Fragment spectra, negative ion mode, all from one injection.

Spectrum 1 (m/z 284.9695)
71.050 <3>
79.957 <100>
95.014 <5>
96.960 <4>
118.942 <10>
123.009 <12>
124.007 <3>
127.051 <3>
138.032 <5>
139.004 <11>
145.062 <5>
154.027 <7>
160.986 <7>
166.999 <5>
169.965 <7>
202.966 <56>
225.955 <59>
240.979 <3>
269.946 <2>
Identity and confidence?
Likely inorganic or metal-containing ion. CE 40.

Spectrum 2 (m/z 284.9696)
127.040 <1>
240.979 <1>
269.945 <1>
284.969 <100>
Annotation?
Likely inorganic or metal-containing ion. This scan alone may not settle the call. CE 10.

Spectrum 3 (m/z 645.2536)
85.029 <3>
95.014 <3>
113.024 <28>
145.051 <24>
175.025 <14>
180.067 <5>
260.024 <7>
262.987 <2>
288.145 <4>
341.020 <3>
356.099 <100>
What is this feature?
Small ions: 113.024 C5H5O3-. Commonly read as 113.024 (hexuronic acid or hexose fragment), though other structures fit. Candidate ion formulas, none certain: C28H41N2O15-, score 0.22. CE 25.

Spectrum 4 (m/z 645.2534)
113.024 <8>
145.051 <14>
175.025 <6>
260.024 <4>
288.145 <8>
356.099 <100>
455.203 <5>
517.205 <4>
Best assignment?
Small ions: 113.024 C5H5O3-. Candidate ion formulas, none certain: C28H41N2O15-, score 0.22. CE 20.

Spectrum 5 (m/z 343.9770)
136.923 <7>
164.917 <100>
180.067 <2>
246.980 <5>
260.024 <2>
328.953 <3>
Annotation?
Likely inorganic or metal-containing ion. CE 30.

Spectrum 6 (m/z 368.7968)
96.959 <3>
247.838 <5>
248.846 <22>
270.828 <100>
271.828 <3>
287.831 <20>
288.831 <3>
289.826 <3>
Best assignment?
Likely inorganic or metal-containing ion. CE 20.

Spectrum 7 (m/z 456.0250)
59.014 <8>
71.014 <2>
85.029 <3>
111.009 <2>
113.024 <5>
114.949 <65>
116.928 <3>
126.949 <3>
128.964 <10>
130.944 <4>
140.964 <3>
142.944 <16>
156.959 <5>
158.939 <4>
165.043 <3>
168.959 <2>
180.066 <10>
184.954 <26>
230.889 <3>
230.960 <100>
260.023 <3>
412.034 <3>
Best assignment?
Likely inorganic or metal-containing ion. CE 40.

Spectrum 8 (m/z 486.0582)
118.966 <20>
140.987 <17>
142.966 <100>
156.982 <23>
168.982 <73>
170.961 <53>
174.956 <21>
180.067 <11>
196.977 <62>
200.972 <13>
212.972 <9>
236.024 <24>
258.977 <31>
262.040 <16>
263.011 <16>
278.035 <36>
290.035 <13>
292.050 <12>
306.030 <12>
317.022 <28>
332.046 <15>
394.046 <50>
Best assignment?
Candidate ion formulas, none certain: C14H21N3O12PS-, score 0.17. CE 40.

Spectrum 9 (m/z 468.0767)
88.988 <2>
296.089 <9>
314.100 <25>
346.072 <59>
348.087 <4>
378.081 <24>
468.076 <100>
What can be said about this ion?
Candidate ion formulas, none certain: C23H18NO8S-, score 0.57. The first would be C23H19NO8S as [M-H]-. Assuming C23H18NO8S-: fragment formulas: 378.081 C21H16NO4S-, 348.087 C20H14NO5-, 346.072 C20H12NO5-. CE 15.

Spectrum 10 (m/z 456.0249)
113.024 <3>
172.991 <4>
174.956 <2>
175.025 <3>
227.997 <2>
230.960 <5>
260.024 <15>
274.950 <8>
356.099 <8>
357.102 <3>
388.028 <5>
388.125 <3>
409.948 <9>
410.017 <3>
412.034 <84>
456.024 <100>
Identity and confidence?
Likely inorganic or metal-containing ion. This scan alone may not settle the call. CE 15.

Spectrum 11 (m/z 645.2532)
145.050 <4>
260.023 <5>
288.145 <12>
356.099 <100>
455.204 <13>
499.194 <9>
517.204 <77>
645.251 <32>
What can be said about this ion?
Candidate ion formulas, none certain: C28H41N2O15-, score 0.22. CE 10.

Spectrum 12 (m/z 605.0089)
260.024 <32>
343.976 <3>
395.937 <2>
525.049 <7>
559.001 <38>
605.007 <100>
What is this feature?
Precursor loses CH2O2 to 559.001, SO3 to 525.049. CE 10.

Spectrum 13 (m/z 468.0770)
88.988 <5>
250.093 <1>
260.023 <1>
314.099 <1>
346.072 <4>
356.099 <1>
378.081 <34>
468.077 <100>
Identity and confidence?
Candidate ion formulas, none certain: C23H18NO8S-, score 0.31. CE 10.

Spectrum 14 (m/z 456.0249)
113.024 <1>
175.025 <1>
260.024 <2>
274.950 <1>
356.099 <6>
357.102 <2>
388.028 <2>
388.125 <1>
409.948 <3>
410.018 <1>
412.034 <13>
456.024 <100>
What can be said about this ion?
Likely inorganic or metal-containing ion. This scan alone may not settle the call. CE 10.

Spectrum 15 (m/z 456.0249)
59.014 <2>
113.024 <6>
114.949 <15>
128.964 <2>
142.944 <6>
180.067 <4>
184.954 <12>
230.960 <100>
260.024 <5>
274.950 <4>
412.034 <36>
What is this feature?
Likely inorganic or metal-containing ion. CE 30.

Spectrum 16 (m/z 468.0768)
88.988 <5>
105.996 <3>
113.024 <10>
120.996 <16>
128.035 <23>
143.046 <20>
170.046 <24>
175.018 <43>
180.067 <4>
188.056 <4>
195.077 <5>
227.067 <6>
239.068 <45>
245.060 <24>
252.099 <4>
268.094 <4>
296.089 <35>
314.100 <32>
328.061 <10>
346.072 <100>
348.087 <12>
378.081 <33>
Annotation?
Small ions: 128.035 C5H6NO3-, 113.024 C5H5O3-. Candidate ion formulas, none certain: C15H22N3O10S2-, score 0.26. CE 30.

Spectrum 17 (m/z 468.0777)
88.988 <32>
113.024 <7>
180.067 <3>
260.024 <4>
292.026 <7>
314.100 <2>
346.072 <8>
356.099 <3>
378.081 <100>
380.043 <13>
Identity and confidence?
Small ions: 113.024 C5H5O3-. CE 25.

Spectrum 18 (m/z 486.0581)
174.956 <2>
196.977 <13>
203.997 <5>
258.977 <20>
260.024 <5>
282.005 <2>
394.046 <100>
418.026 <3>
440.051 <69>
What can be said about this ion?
Precursor loses CH2O2 to 440.051. Candidate ion formulas, none certain: C15H22NO13P2-, score 0.21; C15H20NO15S-, score 0.10. CE 20.

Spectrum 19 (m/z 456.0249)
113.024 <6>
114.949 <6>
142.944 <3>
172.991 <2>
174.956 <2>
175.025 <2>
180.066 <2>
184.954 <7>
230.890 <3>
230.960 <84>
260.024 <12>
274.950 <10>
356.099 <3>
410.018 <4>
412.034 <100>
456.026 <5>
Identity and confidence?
Likely inorganic or metal-containing ion. This scan alone may not settle the call. CE 25.

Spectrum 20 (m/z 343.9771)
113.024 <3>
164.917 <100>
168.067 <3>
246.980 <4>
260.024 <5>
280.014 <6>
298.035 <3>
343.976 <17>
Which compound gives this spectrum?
Likely inorganic or metal-containing ion. CE 20.

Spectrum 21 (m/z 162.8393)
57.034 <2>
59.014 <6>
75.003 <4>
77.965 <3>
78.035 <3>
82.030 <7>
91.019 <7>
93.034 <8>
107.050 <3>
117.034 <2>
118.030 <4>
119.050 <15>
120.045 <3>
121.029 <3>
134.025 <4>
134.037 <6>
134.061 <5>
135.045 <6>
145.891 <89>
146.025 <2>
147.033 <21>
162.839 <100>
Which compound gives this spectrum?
No annotation. CE 40.

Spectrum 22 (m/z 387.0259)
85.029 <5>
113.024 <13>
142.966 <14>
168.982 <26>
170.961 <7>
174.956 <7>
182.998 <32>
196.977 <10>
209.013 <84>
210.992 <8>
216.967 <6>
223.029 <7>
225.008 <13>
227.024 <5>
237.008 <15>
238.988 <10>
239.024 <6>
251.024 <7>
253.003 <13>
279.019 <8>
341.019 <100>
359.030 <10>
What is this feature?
Precursor loses CH2O2 to 341.019. Small ions: 113.024 C5H5O3-, 85.029 C4H5O2-. Candidate ion formulas, none certain: C11H17O11P2-, score 0.41; C12H11N4O9S-, score 0.16; C14H12ClN2O9-, score 0.12. CE 30.

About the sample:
Source given for the study: Homo sapiens
Study: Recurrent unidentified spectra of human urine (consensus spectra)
